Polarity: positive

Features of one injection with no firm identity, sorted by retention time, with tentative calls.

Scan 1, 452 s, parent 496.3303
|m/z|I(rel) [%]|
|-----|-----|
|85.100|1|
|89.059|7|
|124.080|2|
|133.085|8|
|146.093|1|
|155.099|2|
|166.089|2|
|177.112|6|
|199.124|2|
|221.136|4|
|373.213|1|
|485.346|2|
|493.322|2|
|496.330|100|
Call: Small ions: 89.059 C4H9O2+.

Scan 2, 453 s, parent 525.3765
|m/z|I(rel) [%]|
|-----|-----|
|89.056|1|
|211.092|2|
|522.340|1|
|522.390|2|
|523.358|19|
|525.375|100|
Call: Composition C28H54NaO7+; not identified further. A better scan would help confirm this.

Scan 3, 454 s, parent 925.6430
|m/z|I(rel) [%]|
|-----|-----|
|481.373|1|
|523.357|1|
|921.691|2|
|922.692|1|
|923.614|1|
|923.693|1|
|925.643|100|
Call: Ion formula probably C46H94NaO16+. This ion alone may not settle the call.

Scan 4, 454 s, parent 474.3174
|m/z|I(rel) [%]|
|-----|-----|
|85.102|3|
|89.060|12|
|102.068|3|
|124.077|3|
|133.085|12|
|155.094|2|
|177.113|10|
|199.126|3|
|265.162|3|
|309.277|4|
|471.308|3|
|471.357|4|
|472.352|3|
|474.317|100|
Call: Small ions: 89.060 C4H9O2+, 85.102 C6H13+.

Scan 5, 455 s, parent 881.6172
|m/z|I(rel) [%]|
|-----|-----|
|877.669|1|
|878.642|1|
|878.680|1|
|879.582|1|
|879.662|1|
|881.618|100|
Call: Ion formula probably C44H90NaO15+. This ion alone may not settle the call.

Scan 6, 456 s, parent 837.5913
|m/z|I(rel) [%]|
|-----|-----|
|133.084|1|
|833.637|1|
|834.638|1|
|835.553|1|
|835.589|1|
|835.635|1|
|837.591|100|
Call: Ion formula probably C42H86NaO14+. This ion alone may not settle the call.

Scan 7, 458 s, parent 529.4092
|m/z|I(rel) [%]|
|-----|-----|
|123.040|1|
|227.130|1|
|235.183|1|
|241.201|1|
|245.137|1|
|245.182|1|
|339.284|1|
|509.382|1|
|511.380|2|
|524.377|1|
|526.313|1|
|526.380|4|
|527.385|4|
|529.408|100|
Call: Ion formula probably C28H58NaO7+. This ion alone may not settle the call.

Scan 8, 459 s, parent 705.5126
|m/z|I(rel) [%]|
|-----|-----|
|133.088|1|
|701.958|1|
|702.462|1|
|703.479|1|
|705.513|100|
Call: Ion formula probably C36H74NaO11+. This ion alone may not settle the call.
